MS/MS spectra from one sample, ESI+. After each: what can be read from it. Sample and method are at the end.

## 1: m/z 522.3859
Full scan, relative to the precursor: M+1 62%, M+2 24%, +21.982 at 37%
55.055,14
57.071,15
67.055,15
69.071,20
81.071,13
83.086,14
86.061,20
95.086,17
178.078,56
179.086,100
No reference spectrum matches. No confident formula. Fragments with one fitting formula: 95.086 C7H11+, 86.061 C4H8NO+, 83.086 C6H11+, 81.071 C6H9+, 69.071 C5H9+, 67.055 C5H7+. Observed at 16.2 min. Energy setting: 55.

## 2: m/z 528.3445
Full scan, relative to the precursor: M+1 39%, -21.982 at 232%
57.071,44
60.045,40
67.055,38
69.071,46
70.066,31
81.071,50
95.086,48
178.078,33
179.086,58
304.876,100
Ion formula probably C33H47NNaO3+. Another ion of the same compound would help confirm this. Observed at 16.3 min. Energy setting: 55.
Peaks: 179.086 C14H11+; 178.078 C14H10+•; 95.086 C7H11+; 81.071 C6H9+; 70.066 C4H8N+; 69.071 C5H9+; 67.055 C5H7+; 60.045 C2H6NO+; 57.071 C4H9+

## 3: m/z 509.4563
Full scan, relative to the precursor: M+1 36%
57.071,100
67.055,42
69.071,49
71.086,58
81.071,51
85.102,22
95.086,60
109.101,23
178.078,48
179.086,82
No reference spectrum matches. No confident formula. Fragments with one fitting formula: 109.101 C8H13+, 95.086 C7H11+, 85.102 C6H13+, 81.071 C6H9+, 71.086 C5H11+, 69.071 C5H9+, 67.055 C5H7+. Observed at 16.3 min. Energy setting: 55.

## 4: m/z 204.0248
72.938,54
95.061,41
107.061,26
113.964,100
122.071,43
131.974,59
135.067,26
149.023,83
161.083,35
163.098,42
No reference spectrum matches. No confident formula. Observed at 16.3 min. Energy setting: 55.

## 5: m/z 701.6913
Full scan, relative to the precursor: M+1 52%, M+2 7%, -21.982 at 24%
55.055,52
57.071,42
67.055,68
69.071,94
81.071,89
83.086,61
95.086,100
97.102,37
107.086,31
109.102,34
Ion formula probably C44H90N2NaO2+. Another ion of the same compound would help confirm this. Observed at 16.3 min. Energy setting: 55.
Peaks: 109.102 C8H13+; 107.086 C8H11+; 97.102 C7H13+; 95.086 C7H11+; 83.086 C6H11+; 81.071 C6H9+; 69.071 C5H9+; 67.055 C5H7+; 57.071 C4H9+; 55.055 C4H7+

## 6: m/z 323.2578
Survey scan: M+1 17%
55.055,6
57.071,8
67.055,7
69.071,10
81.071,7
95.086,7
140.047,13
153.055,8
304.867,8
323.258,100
Ion formula probably C20H35O3+. Observed at 16.3 min. Energy setting: 55.
Peaks: 323.258 C20H35O3+ precursor; 153.055 C8H9O3+; 140.047 C7H8O3+•; 95.086 C7H11+; 81.071 C6H9+; 69.071 C5H9+; 67.055 C5H7+; 57.071 C4H9+; 55.055 C4H7+

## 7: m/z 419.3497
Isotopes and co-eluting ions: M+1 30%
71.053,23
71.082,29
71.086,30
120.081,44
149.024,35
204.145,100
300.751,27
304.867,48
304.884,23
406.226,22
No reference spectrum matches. No confident formula. Fragments with one fitting formula: 149.024 C8H5O3+, 120.081 C8H10N+, 71.086 C5H11+. Observed at 16.4 min. Energy setting: 55.

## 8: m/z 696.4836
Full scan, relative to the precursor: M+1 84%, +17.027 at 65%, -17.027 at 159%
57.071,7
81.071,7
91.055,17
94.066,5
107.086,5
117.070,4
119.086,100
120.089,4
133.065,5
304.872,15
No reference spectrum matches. Ranked ion formulas (unconfirmed): C42H66NO7+, score 0.57. Under C42H66NO7+: fragments: 133.065 C9H9O+, 119.086 C9H11+, 117.070 C9H9+, 107.086 C8H11+, 94.066 C6H8N+, 91.055 C7H7+, 81.071 C6H9+, 57.071 C4H9+. Observed at 16.4 min. Energy setting: 55.

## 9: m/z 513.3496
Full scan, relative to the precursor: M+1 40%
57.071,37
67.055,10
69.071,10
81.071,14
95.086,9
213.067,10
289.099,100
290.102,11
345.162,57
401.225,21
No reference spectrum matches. No confident formula. Fragments with one fitting formula: 95.086 C7H11+, 81.071 C6H9+, 69.071 C5H9+, 67.055 C5H7+. Observed at 16.4 min. Energy setting: 55.

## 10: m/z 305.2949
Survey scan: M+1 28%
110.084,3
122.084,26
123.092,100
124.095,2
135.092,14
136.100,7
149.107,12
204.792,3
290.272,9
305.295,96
Ion formula probably C20H37N2+. Observed at 16.4 min. Energy setting: 55.
Peaks: 305.295 C20H37N2+ precursor; 149.107 C9H13N2+; 135.092 C8H11N2+; 123.092 C7H11N2+; 122.084 C7H10N2+•

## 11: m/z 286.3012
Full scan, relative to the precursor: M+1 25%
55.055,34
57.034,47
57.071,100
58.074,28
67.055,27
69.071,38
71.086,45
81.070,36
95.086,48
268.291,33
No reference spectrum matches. No confident formula. Losses from the precursor: H2O to 268.291. Fragments with one fitting formula: 81.070 C6H9+, 71.086 C5H11+, 69.071 C5H9+, 67.055 C5H7+. Observed at 16.4 min. Energy setting: 55.

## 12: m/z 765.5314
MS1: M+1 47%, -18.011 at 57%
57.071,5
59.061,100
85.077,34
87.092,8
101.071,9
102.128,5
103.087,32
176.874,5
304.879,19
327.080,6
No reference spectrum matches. No confident formula. Fragments with one fitting formula: 103.087 C4H11N2O+, 101.071 C4H9N2O+, 87.092 C4H11N2+, 85.077 C4H9N2+, 59.061 C2H7N2+. Observed at 16.4 min. Energy setting: 55.

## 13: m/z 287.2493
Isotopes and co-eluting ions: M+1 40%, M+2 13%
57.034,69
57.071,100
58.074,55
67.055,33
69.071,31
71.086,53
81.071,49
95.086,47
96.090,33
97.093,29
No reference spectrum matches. No confident formula. Fragments with one fitting formula: 95.086 C7H11+, 81.071 C6H9+, 71.086 C5H11+, 67.055 C5H7+. Observed at 16.5 min. Energy setting: 55.

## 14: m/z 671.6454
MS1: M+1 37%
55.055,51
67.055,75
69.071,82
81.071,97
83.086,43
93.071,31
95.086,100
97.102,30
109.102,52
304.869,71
Tentatively the lipid FA 22:2 amide (C22H41NO, [2M+H]+). Another ion of the same compound would help confirm this. Observed at 16.5 min. Energy setting: 55.
Peaks: 109.102 C8H13+; 97.102 C7H13+; 95.086 C7H11+; 93.071 C7H9+; 83.086 C6H11+; 81.071 C6H9+; 69.071 C5H9+; 67.055 C5H7+; 55.055 C4H7+

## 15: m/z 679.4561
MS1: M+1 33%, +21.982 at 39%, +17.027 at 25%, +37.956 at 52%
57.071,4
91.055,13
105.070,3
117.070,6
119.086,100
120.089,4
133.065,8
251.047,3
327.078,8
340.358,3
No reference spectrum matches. No confident formula. Fragments with one fitting formula: 133.065 C9H9O+, 119.086 C9H11+, 117.070 C9H9+, 91.055 C7H7+. Observed at 16.5 min. Energy setting: 55.

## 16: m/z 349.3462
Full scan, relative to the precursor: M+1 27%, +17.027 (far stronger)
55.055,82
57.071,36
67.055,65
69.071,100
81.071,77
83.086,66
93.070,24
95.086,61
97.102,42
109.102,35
Tentatively the lipid FA 24:1 (C24H46O2, [M+H-H2O]+). Observed at 16.5 min. Energy setting: 55.
Peaks: 109.102 C8H13+; 97.102 C7H13+; 95.086 C7H11+; 93.070 C7H9+; 83.086 C6H11+; 81.071 C6H9+; 69.071 C5H9+; 67.055 C5H7+; 57.071 C4H9+; 55.055 C4H7+

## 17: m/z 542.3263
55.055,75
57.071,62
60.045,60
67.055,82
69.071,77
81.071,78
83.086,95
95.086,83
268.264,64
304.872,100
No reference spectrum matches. No confident formula. Fragments with one fitting formula: 95.086 C7H11+, 83.086 C6H11+, 81.071 C6H9+, 69.071 C5H9+, 67.055 C5H7+, 55.055 C4H7+. The spectrum may be mixed. Observed at 16.5 min. Energy setting: 55.

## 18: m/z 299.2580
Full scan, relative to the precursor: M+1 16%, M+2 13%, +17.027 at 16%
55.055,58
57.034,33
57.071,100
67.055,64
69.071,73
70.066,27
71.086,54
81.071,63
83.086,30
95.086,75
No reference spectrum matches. No confident formula. Fragments with one fitting formula: 95.086 C7H11+, 83.086 C6H11+, 81.071 C6H9+, 71.086 C5H11+, 70.066 C4H8N+, 69.071 C5H9+, 67.055 C5H7+, 57.071 C4H9+. Observed at 16.5 min. Energy setting: 55.

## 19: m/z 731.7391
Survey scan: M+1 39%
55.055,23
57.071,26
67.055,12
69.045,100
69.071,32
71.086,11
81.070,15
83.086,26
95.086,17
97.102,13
Tentatively the lipid FA 24:1 amide (C24H47NO, [2M+H]+). Another ion of the same compound would help confirm this. Observed at 16.5 min. Energy setting: 55.
Peaks: 97.102 C7H13+; 95.086 C7H11+; 83.086 C6H11+; 81.070 C6H9+; 71.086 C5H11+; 69.071 C5H9+; 69.045 C3H5N2+; 67.055 C5H7+; 57.071 C4H9+; 55.055 C4H7+

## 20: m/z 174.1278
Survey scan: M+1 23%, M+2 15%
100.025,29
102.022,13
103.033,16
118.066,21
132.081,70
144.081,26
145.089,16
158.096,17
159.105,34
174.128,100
Ion C12H16N+, likely [M+H]+ of C12H15N; structure open. Observed at 16.5 min. Energy setting: 55.
Ranked candidates for C12H15N [M+H]+: 0.39 2,2,4-Trimethyl-1,2-dihydroquinoline, CC1=CC(C)(C)Nc2ccccc21; 0.05 1,2,6-trimethyl-2H-quinoline, Cc1ccc2c(c1)C=CC(C)N2C; 0.56 something else
Peaks: 174.128 C12H16N+ precursor; 159.105 C11H13N+•; 158.096 C11H12N+ loss of CH4; 145.089 C10H11N+•; 144.081 C10H10N+ loss of C2H6; 132.081 C9H10N+ loss of C3H6; 118.066 C8H8N+ loss of C4H8

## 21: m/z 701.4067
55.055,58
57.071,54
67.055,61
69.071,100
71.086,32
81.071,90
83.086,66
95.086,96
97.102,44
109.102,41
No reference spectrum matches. Ranked ion formulas (unconfirmed): C31H61N2O15+, score 0.16. Fragments with one fitting formula: 109.102 C8H13+, 97.102 C7H13+, 95.086 C7H11+, 83.086 C6H11+, 81.071 C6H9+, 71.086 C5H11+, 69.071 C5H9+, 67.055 C5H7+, 57.071 C4H9+, 55.055 C4H7+. The spectrum may be mixed. Observed at 16.5 min. Energy setting: 55.

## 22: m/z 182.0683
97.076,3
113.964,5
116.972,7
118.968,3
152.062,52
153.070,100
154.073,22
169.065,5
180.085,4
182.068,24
Ion C13H9O+, likely [M+H]+ of C13H8O; structure open. The selected precursor is its M+1 isotope peak. Observed at 16.6 min. Energy setting: 55.

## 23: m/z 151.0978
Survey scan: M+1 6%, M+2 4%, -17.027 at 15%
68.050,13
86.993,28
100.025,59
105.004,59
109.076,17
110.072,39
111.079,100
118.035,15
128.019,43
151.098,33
Composition C7H11N4+; not identified further. This scan alone may not settle the call. Observed at 16.6 min. Energy setting: 55.

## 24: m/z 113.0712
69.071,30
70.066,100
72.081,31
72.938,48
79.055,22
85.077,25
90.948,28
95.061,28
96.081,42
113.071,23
Ion formula probably C5H9N2O+. The spectrum may be mixed. Observed at 16.6 min. Energy setting: 55.

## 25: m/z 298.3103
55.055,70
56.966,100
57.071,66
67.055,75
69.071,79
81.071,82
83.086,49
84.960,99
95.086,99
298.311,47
Ion C19H40NO+, likely [M+H]+ of C19H39NO; structure open. The spectrum may be mixed. Observed at 16.6 min. Energy setting: 55.
Peaks: 298.311 C19H40NO+ precursor; 95.086 C7H11+; 83.086 C6H11+; 81.071 C6H9+; 69.071 C5H9+; 67.055 C5H7+; 57.071 C4H9+; 55.055 C4H7+

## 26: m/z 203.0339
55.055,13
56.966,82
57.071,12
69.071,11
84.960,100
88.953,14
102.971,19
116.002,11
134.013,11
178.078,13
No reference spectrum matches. No confident formula. The spectrum may be mixed. Observed at 16.7 min. Energy setting: 55.

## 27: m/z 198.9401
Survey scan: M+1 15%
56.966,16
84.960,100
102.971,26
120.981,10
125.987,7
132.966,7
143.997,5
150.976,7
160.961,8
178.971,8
Likely inorganic or metal-containing ion. Observed at 16.7 min. Energy setting: 55.

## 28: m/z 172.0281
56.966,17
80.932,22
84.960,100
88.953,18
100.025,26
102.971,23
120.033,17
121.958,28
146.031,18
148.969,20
Likely inorganic or metal-containing ion. Observed at 16.7 min. Energy setting: 55.

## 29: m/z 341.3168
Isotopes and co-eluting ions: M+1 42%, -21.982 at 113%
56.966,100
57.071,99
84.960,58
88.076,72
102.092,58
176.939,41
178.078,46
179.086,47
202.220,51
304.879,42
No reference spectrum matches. No confident formula. Fragments with one fitting formula: 102.092 C5H12NO+, 88.076 C4H10NO+. Observed at 16.8 min. Energy setting: 55.

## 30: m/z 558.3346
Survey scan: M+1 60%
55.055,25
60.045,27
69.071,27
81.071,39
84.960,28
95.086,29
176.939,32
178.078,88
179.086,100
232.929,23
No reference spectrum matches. No confident formula. Fragments with one fitting formula: 95.086 C7H11+, 81.071 C6H9+, 69.071 C5H9+. Observed at 16.8 min. Energy setting: 55.

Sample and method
Organism or sample type: Bacteroides fragilis
Instrument: Thermo Q-Exactive HF
Preparation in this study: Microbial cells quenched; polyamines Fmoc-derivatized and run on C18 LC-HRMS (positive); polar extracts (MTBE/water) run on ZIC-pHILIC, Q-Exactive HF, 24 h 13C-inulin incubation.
Method: Fmoc-derivatization-LC-HRMS
Strain: ATCC 25285
Time: 24 h
Material: microbial cells
Treatment: 13C-labelled inulin tracer
Study: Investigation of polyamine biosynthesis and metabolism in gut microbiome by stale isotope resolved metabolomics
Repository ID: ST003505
